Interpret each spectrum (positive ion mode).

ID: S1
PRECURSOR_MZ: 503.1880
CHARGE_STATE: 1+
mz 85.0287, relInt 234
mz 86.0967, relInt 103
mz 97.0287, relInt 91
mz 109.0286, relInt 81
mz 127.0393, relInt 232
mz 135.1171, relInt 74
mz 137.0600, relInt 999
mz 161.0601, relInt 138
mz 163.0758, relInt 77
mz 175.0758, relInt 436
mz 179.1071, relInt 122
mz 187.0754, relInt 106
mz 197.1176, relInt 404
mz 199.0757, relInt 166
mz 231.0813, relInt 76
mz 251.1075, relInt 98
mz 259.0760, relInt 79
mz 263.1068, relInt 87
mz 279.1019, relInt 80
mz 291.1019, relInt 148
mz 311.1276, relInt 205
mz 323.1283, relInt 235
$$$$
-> Ranked ion formulas (unconfirmed): C21H31N2O12+ (100% of fragment height). Under C21H31N2O12+: main product ions: 323.1283 C20H19O4+, 311.1276 C19H19O4+, 291.1019 C19H15O3+, 279.1019 C18H15O3+, 263.1068 C18H15O2+, 259.0760 C18H11O2+, 251.1075 C17H15O2+, 231.0813 C17H11O+, 199.0757 C13H11O2+, 197.1176 C11H17O3+, 187.0754 C12H11O2+, 179.1071 C11H15O2+, 175.0758 C11H11O2+, 163.0758 C10H11O2+, 161.0601 C10H9O2+, 137.0600 C8H9O2+, 135.1171 C10H15+, 127.0393 C6H7O3+, 109.0286 C6H5O2+, 97.0287 C5H5O2+, 86.0967 C5H12N+, 85.0287 C4H5O2+. tR 8.7 min.

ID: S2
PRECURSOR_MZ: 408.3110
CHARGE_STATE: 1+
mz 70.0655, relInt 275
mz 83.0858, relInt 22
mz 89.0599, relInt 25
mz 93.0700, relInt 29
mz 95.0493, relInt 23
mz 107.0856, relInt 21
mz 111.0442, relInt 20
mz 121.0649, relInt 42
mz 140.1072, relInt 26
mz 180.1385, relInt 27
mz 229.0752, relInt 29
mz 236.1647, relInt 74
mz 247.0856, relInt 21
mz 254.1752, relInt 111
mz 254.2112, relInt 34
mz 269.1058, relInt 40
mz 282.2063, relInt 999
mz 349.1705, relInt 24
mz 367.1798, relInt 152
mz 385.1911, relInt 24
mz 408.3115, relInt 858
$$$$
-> Ion formula probably C24H42NO4+. tR 9.7 min.
Peak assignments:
- 70.0655 C4H8N+
- 121.0649 C8H9O+
- 236.1647 C14H22NO2+
- 254.1752 C14H24NO3+
- 282.2063 C16H28NO3+
- 408.3115 C24H42NO4+ (precursor)

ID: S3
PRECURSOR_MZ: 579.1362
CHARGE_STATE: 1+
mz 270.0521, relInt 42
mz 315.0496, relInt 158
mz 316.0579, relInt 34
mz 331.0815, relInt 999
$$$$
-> Likely tricin 7-(6-malonylglucoside), COc1cc(-c2cc(=O)c3c(O)cc(OC4OC(COC(=O)CC(=O)O)C(O)C(O)C4O)cc3o2)cc(OC)c1O or a close isomer (C26H26O15, [M+H]+). Class: Flavonoids. tR 9.8 min.
Structure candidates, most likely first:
- COc1cc(-c2[o+]c3cc(O)cc(O)c3cc2OC2OC(COC(=O)CC(=O)O)C(O)C(O)C2O)cc(OC)c1O as [M]+ 19%
- tricin 7-(6-malonylglucoside), COc1cc(-c2cc(=O)c3c(O)cc(OC4OC(COC(=O)CC(=O)O)C(O)C(O)C4O)cc3o2)cc(OC)c1O as [M+H]+ 10%
- something else 71%
Peak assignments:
- 315.0496 C16H11O7+
- 331.0815 C17H15O7+

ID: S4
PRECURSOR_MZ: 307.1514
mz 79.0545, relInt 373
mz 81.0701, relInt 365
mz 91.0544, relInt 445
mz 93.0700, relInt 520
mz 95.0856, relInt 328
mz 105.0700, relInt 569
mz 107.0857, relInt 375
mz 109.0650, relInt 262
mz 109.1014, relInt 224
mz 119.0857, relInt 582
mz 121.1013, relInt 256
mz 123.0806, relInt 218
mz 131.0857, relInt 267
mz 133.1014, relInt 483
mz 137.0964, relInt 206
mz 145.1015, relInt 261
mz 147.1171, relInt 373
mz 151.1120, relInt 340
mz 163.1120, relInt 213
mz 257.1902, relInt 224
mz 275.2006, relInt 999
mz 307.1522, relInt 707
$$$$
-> Ion formula probably C15H24NaO5+. A better scan would help confirm this. tR 10.3 min.
Peak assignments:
- 79.0545 C6H7+
- 81.0701 C6H9+
- 91.0544 C7H7+
- 93.0700 C7H9+
- 95.0856 C7H11+
- 105.0700 C8H9+
- 107.0857 C8H11+
- 109.0650 C7H9O+
- 109.1014 C8H13+
- 119.0857 C9H11+
- 121.1013 C9H13+
- 123.0806 C8H11O+
- 131.0857 C10H11+
- 133.1014 C10H13+
- 137.0964 C9H13O+
- 145.1015 C11H13+
- 147.1171 C11H15+
- 151.1120 C10H15O+
- 163.1120 C11H15O+
- 307.1522 C15H24NaO5+ (precursor)

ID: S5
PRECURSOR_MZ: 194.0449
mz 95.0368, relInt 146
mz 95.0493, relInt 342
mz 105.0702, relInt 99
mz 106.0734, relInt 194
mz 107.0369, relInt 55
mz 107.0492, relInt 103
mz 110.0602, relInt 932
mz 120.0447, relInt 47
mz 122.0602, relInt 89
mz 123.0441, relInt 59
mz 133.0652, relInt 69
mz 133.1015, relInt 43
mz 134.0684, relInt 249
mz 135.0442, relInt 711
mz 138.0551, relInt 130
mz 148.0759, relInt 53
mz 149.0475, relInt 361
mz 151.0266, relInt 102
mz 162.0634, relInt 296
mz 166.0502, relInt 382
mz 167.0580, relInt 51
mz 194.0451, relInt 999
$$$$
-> [M+H-H2O]+ of C9H9NO5; best candidate, uncertain: DIMBOA, COc1ccc2c(c1)OC(O)C(=O)N2O. tR 8.6 min.
Structure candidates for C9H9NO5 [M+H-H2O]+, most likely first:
- DIMBOA, COc1ccc2c(c1)OC(O)C(=O)N2O 56%
- something else 44%
Peak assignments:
- 95.0368 C5H5NO+•
- 95.0493 C6H7O+ (loss of C3HNO3)
- 107.0492 C7H7O+ (loss of C2HNO3)
- 110.0602 C6H8NO+ (loss of C3O3)
- 120.0447 C7H6NO+ (loss of C2H2O3)
- 122.0602 C7H8NO+ (loss of C2O3)
- 123.0441 C7H7O2+ (loss of C2HNO2)
- 135.0442 C8H7O2+ (loss of CHNO2)
- 138.0551 C7H8NO2+ (loss of C2O2)
- 149.0475 C8H7NO2+•
- 151.0266 C7H5NO3+•
- 166.0502 C8H8NO3+ (loss of CO)
- 194.0451 C9H8NO4+ (precursor)

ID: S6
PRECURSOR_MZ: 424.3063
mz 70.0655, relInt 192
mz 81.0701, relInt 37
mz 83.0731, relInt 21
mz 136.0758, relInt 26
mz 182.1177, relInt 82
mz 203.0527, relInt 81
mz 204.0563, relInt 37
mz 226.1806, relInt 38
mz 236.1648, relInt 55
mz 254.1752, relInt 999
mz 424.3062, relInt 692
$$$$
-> Ion formula probably C24H42NO5+. tR 9.2 min.
Peak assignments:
- 70.0655 C4H8N+
- 182.1177 C10H16NO2+
- 236.1648 C14H22NO2+
- 254.1752 C14H24NO3+
- 424.3062 C24H42NO5+ (precursor)

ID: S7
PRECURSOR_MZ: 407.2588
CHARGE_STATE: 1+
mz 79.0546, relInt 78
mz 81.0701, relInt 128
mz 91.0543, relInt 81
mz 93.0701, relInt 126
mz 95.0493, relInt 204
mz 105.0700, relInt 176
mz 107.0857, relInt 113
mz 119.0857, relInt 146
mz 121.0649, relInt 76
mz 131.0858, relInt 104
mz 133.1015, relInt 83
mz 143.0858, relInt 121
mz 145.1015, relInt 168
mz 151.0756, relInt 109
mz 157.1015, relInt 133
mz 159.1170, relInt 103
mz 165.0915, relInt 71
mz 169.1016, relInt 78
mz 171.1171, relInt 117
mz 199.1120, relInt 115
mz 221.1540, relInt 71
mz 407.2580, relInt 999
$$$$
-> Ion formula probably C27H35O3+. tR 9.5 min.
Peak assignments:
- 79.0546 C6H7+
- 81.0701 C6H9+
- 91.0543 C7H7+
- 93.0701 C7H9+
- 95.0493 C6H7O+
- 105.0700 C8H9+
- 107.0857 C8H11+
- 119.0857 C9H11+
- 121.0649 C8H9O+
- 131.0858 C10H11+
- 133.1015 C10H13+
- 143.0858 C11H11+
- 145.1015 C11H13+
- 151.0756 C9H11O2+
- 157.1015 C12H13+
- 159.1170 C12H15+
- 165.0915 C10H13O2+
- 169.1016 C13H13+
- 171.1171 C13H15+
- 199.1120 C14H15O+
- 221.1540 C14H21O2+
- 407.2580 C27H35O3+ (precursor)

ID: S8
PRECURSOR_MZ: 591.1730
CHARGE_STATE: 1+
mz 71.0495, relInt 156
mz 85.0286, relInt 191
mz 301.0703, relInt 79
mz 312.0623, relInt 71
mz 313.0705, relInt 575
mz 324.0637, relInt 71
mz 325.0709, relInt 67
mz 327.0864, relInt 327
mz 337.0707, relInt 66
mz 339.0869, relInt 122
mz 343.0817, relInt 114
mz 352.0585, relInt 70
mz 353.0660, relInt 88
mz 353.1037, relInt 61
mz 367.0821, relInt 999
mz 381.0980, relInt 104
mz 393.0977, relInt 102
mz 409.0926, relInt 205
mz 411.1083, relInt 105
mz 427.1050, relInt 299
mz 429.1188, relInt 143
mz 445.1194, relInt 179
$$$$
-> Ion C28H31O14+, likely [M+H]+ of C28H30O14; structure open. Class: Flavonoids. tR 9.0 min.
Peak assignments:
- 71.0495 C4H7O+
- 85.0286 C4H5O2+
- 301.0703 C16H13O6+
- 313.0705 C17H13O6+
- 325.0709 C18H13O6+
- 327.0864 C18H15O6+
- 337.0707 C19H13O6+
- 339.0869 C19H15O6+
- 343.0817 C18H15O7+
- 353.0660 C19H13O7+
- 353.1037 C20H17O6+
- 367.0821 C20H15O7+
- 381.0980 C21H17O7+
- 393.0977 C22H17O7+
- 409.0926 C22H17O8+
- 411.1083 C22H19O8+
- 429.1188 C22H21O9+

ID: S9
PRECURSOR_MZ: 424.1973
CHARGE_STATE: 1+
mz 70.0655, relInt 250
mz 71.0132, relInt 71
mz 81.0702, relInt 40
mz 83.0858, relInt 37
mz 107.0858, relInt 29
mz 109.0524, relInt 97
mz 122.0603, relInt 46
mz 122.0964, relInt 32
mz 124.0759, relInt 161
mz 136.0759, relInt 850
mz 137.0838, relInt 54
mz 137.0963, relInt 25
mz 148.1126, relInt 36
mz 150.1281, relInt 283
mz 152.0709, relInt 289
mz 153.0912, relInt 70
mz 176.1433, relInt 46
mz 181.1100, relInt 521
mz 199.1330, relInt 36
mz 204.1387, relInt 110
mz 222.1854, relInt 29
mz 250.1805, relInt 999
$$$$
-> Ion formula probably C21H30NO8+. tR 10.2 min.
Peak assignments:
- 70.0655 C4H8N+
- 71.0132 C3H3O2+
- 81.0702 C6H9+
- 122.0603 C7H8NO+
- 124.0759 C7H10NO+
- 136.0759 C8H10NO+
- 150.1281 C10H16N+
- 152.0709 C8H10NO2+
- 153.0912 C9H13O2+
- 176.1433 C12H18N+
- 181.1100 C10H15NO2+•
- 204.1387 C13H18NO+
- 250.1805 C15H24NO2+

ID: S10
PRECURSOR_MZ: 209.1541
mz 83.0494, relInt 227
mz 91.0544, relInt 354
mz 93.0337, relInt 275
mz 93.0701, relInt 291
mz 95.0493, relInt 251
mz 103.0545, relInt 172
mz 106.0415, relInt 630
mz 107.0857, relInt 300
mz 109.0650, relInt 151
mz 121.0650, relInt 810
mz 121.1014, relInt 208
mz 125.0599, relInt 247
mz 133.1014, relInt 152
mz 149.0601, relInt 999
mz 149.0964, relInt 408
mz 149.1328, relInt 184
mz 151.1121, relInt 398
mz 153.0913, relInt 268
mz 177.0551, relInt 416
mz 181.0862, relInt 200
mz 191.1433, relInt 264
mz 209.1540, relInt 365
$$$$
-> Ion C13H21O2+, likely [M+H]+ of C13H20O2; structure open. tR 8.8 min.
Structure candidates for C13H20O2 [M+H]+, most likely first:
- CC(=O)C=CC12OC1(C)CCCC2(C)C 10%
- hydroxy-beta-ionone, CC(=O)C=CC1=C(C)CC(O)CC1(C)C 6%
- something else 84%
Peak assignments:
- 83.0494 C5H7O+
- 91.0544 C7H7+
- 93.0337 C6H5O+
- 93.0701 C7H9+
- 95.0493 C6H7O+
- 103.0545 C8H7+
- 106.0415 C7H6O+•
- 107.0857 C8H11+
- 109.0650 C7H9O+
- 121.0650 C8H9O+ (loss of C5H12O)
- 121.1014 C9H13+ (loss of C4H8O2)
- 125.0599 C7H9O2+ (loss of C6H12)
- 133.1014 C10H13+ (loss of C3H8O2)
- 149.0964 C10H13O+ (loss of C3H8O)
- 149.1328 C11H17+ (loss of C2H4O2)
- 151.1121 C10H15O+ (loss of C3H6O)
- 153.0913 C9H13O2+ (loss of C4H8)
- 191.1433 C13H19O+ (loss of H2O)
- 209.1540 C13H21O2+ (precursor)

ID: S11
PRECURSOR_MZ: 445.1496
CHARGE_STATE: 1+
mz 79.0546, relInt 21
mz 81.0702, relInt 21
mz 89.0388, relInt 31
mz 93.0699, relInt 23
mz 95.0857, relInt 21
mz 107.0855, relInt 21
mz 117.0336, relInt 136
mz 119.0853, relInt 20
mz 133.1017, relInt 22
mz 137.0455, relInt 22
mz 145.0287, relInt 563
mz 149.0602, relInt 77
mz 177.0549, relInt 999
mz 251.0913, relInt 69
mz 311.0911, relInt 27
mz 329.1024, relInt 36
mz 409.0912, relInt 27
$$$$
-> [M+H]+ of C23H24O9; best candidate, uncertain: Diferuloyl glycerol, COc1cc(C=CC(=O)OCC(O)COC(=O)C=Cc2ccc(O)c(OC)c2)ccc1O. Class: Cinnamic acids and derivatives. tR 10.0 min.
Structure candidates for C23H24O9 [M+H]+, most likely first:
- Diferuloyl glycerol, COc1cc(C=CC(=O)OCC(O)COC(=O)C=Cc2ccc(O)c(OC)c2)ccc1O 59%
- 1,2-diferuloyl-glycerol, COc1cc(C=CC(=O)OCC(CO)OC(=O)C=Cc2ccc(O)c(OC)c2)ccc1O 26%
- something else 15%
Peak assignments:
- 117.0336 C8H5O+
- 145.0287 C9H5O2+
- 149.0602 C9H9O2+
- 177.0549 C10H9O3+
- 251.0913 C13H15O5+

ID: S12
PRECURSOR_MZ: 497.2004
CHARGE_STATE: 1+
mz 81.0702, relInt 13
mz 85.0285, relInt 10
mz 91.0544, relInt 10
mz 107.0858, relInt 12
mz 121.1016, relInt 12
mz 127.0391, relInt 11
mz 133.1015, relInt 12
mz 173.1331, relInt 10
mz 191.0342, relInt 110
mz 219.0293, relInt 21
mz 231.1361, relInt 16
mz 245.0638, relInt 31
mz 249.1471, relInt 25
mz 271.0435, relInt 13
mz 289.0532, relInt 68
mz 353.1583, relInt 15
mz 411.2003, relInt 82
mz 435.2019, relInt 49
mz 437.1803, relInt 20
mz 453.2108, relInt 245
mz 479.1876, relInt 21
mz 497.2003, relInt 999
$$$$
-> Ion C22H34NaO11+, likely [M+Na]+ of C22H34O11; structure open. tR 8.9 min.
Peak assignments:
- 81.0702 C6H9+
- 85.0285 C4H5O2+
- 91.0544 C7H7+
- 107.0858 C8H11+
- 121.1016 C9H13+
- 127.0391 C6H7O3+
- 133.1015 C10H13+
- 173.1331 C13H17+
- 191.0342 C10H7O4+
- 219.0293 C11H7O5+
- 231.1361 C13H20NaO2+
- 245.0638 C8H14NaO7+
- 249.1471 C13H22NaO3+
- 271.0435 C9H12NaO8+
- 289.0532 C9H14NaO9+
- 353.1583 C16H26NaO7+
- 411.2003 C19H32NaO8+ (loss of C3H2O3)
- 453.2108 C21H34NaO9+ (loss of CO2)
- 479.1876 C22H32NaO10+ (loss of H2O)
- 497.2003 C22H34NaO11+ (precursor)

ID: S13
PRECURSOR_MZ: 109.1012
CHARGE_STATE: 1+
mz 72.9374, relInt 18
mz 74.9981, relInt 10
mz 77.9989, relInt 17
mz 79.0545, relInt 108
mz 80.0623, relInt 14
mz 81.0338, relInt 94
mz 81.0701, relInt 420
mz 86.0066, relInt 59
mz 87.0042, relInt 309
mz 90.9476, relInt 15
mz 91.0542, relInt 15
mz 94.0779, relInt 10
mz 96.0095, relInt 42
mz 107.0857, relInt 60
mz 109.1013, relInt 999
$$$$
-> Composition C8H13+; not identified further. tR 9.6 min.

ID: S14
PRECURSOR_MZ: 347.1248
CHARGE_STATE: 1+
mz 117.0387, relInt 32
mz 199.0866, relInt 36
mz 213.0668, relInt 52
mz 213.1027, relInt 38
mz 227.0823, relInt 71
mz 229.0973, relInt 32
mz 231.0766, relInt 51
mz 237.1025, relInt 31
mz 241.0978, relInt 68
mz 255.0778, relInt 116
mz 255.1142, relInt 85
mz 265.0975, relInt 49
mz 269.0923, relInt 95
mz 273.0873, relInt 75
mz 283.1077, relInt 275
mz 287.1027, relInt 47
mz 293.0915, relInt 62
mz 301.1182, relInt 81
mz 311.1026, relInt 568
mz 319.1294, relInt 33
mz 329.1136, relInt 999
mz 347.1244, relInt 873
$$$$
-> Ion C17H19N2O6+, likely [M+H]+ of C17H18N2O6; structure open. tR 9.0 min.
Structure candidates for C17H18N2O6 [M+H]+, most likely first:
- O=Cc1cc(CCC(=O)O)c(Cc2[nH]c(C=O)cc2CCC(=O)O)[nH]1 20%
- something else 80%
Peak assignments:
- 213.0668 C12H9N2O2+
- 227.0823 C13H11N2O2+
- 231.0766 C12H11N2O3+
- 241.0978 C14H13N2O2+
- 255.0778 C14H11N2O3+ (loss of C3H8O3)
- 255.1142 C15H15N2O2+ (loss of C2H4O4)
- 265.0975 C16H13N2O2+ (loss of CH6O4)
- 269.0923 C15H13N2O3+ (loss of C2H6O3)
- 273.0873 C14H13N2O4+ (loss of C3H6O2)
- 283.1077 C16H15N2O3+ (loss of CH2O2 + H2O)
- 287.1027 C15H15N2O4+ (loss of C2H4O2)
- 293.0915 C17H13N2O3+ (loss of 3 H2O)
- 301.1182 C16H17N2O4+ (loss of CH2O2)
- 311.1026 C17H15N2O4+ (loss of 2 H2O)
- 329.1136 C17H17N2O5+ (loss of H2O)
- 347.1244 C17H19N2O6+ (precursor)

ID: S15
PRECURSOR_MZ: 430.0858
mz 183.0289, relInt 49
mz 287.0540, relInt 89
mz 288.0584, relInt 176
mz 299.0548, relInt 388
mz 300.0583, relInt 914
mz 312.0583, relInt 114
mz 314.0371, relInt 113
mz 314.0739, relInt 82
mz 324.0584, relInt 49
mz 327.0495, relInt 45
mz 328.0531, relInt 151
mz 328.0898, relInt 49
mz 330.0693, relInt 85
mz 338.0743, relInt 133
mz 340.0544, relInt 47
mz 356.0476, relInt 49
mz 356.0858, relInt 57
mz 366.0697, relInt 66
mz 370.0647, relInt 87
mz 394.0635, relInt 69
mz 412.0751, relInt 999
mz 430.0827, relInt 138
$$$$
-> Ion formula probably C21H17O10+. What was isolated is the M+1 isotope of that ion. tR 9.0 min.

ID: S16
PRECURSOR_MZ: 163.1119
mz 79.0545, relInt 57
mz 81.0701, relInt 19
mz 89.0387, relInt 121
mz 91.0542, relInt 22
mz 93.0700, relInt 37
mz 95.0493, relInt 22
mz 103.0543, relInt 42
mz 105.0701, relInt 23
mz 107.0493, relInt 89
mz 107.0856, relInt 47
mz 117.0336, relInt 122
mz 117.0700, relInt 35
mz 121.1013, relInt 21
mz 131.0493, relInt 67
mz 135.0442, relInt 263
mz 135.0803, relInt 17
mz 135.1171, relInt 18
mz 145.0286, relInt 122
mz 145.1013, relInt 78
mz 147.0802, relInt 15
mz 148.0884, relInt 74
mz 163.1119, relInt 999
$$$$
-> Composition C11H15O+; not identified further. tR 9.4 min.
Structure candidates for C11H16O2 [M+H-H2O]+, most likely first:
- Dihydroactinidiolide, CC1(C)CCCC2(C)OC(=O)C=C12 30%
- something else 70%
Peak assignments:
- 79.0545 C6H7+ (loss of C5H8O)
- 81.0701 C6H9+ (loss of C5H6O)
- 89.0387 C7H5+ (loss of C4H10O)
- 91.0542 C7H7+ (loss of C4H8O)
- 93.0700 C7H9+ (loss of C4H6O)
- 95.0493 C6H7O+ (loss of C5H8)
- 103.0543 C8H7+ (loss of C3H8O)
- 105.0701 C8H9+ (loss of C3H6O)
- 107.0493 C7H7O+ (loss of C4H8)
- 107.0856 C8H11+ (loss of C3H4O)
- 117.0700 C9H9+ (loss of C2H6O)
- 121.1013 C9H13+ (loss of C2H2O)
- 135.0803 C9H11O+ (loss of C2H4)
- 135.1171 C10H15+ (loss of CO)
- 145.1013 C11H13+ (loss of H2O)
- 147.0802 C10H11O+ (loss of CH4)
- 148.0884 C10H12O+•
- 163.1119 C11H15O+ (precursor)

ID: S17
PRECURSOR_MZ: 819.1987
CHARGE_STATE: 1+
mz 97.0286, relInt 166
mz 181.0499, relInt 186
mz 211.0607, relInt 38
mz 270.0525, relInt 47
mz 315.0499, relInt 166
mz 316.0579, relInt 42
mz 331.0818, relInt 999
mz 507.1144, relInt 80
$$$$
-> Ion C37H39O21+, likely [M+H]+ of C37H38O21; structure open. tR 10.2 min.
Peak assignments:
- 97.0286 C5H5O2+
- 181.0499 C9H9O4+
- 315.0499 C16H11O7+
- 331.0818 C17H15O7+
- 507.1144 C23H23O13+

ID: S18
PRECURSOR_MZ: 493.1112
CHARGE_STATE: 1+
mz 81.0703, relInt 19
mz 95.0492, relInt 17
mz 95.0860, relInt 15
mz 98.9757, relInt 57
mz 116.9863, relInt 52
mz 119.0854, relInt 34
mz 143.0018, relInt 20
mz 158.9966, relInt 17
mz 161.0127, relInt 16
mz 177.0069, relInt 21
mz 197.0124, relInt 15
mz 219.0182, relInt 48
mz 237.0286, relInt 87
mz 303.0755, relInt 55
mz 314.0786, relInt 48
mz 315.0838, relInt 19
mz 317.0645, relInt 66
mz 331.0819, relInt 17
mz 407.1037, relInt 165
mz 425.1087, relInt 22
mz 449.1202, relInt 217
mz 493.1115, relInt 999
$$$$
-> Composition C21H26KO11+; not identified further. This ion alone may not settle the call. tR 10.3 min.

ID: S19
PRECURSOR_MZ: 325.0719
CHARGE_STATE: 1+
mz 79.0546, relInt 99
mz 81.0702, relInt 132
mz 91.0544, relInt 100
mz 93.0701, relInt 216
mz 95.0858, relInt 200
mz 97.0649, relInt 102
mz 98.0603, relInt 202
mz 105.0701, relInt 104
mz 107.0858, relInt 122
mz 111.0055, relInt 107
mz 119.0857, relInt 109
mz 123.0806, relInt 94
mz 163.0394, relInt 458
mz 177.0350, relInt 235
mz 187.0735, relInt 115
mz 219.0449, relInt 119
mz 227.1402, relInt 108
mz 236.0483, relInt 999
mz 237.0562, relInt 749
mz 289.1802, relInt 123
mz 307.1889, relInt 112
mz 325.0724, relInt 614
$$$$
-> By mass alone: 123.0806 C8H11O+, 119.0857 C9H11+, 107.0858 C8H11+, 105.0701 C8H9+, 98.0603 C5H8NO+, 97.0649 C6H9O+, 95.0858 C7H11+, 93.0701 C7H9+, 91.0544 C7H7+, 81.0702 C6H9+, 79.0546 C6H7+. tR 10.2 min.

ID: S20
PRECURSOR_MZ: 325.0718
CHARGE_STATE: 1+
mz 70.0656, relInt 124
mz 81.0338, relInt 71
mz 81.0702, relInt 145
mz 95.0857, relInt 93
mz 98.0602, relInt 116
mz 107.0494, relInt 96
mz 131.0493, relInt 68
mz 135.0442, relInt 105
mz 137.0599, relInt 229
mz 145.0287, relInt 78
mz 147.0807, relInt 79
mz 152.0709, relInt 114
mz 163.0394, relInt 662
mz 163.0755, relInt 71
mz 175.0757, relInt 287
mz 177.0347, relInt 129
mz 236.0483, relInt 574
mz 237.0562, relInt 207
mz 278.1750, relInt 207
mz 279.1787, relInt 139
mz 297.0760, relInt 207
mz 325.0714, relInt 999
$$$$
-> The ion at 163.0394 would be the monomer if this is a proton-bound dimer. Neutral losses: CO to 297.0760. By mass alone: 152.0709 C8H10NO2+, 107.0494 C7H7O+, 98.0602 C5H8NO+, 95.0857 C7H11+, 81.0702 C6H9+, 81.0338 C5H5O+, 70.0656 C4H8N+. Ranked ion formulas (unconfirmed): C16H15ClN2NaO2+ (90% of fragment height). tR 8.8 min.

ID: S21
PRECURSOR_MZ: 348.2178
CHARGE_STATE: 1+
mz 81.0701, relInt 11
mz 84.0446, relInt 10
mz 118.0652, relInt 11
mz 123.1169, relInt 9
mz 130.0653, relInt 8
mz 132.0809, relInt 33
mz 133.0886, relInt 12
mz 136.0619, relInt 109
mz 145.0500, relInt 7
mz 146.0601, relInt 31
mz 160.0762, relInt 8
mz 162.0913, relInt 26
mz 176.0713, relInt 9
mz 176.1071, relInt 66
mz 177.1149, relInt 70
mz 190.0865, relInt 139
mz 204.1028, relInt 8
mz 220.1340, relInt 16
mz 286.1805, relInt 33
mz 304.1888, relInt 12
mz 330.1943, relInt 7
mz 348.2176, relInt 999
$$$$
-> Ion formula probably C20H30NO4+. A better scan would help confirm this. tR 8.5 min.
Peak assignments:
- 81.0701 C6H9+
- 84.0446 C4H6NO+
- 118.0652 C8H8N+
- 123.1169 C9H15+
- 130.0653 C9H8N+
- 132.0809 C9H10N+
- 145.0500 C6H9O4+
- 146.0601 C9H8NO+
- 160.0762 C10H10NO+
- 162.0913 C10H12NO+
- 176.0713 C10H10NO2+
- 176.1071 C11H14NO+
- 190.0865 C11H12NO2+
- 204.1028 C12H14NO2+
- 220.1340 C13H18NO2+
- 286.1805 C18H24NO2+ (loss of C2H6O2)
- 348.2176 C20H30NO4+ (precursor)

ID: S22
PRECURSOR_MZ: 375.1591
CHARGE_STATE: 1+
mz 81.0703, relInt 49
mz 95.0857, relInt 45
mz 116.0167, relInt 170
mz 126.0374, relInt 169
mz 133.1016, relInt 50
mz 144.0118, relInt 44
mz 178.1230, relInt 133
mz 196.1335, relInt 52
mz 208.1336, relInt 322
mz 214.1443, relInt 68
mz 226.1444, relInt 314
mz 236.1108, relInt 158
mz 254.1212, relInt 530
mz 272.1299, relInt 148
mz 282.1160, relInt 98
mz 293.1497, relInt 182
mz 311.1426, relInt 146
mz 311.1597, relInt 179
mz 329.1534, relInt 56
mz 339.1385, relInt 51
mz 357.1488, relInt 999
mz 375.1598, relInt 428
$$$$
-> Ion formula probably C16H27N2O6S+. tR 10.3 min.
Peak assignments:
- 81.0703 C6H9+
- 95.0857 C7H11+
- 116.0167 C4H6NOS+
- 126.0374 C6H8NS+
- 133.1016 C10H13+
- 144.0118 C5H6NO2S+
- 178.1230 C11H16NO+
- 196.1335 C11H18NO2+
- 208.1336 C12H18NO2+
- 214.1443 C11H20NO3+
- 226.1444 C12H20NO3+
- 236.1108 C13H18NOS+
- 254.1212 C13H20NO2S+
- 282.1160 C14H20NO3S+ (loss of C2H7NO3)
- 293.1497 C15H21N2O4+ (loss of CH6O2S)
- 311.1426 C15H23N2O3S+ (loss of CH2O2 + H2O)
- 311.1597 C15H23N2O5+ (loss of CH4OS)
- 329.1534 C15H25N2O4S+ (loss of CH2O2)
- 339.1385 C16H23N2O4S+ (loss of 2 H2O)
- 357.1488 C16H25N2O5S+ (loss of H2O)
- 375.1598 C16H27N2O6S+ (precursor)

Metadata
Species named by the depositors: Solanum lycopersicum
Acquired on: Q Exactive
Preparation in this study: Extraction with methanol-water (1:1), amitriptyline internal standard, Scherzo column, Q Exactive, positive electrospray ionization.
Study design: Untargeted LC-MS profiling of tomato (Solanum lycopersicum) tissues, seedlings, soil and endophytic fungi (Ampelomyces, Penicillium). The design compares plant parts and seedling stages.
Material: soil
Extract: methanol-water (1:1)
Method: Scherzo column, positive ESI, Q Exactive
Title: Tomato Endophyte Positive Mode
Tags: Tomato, Endophyte
Accession: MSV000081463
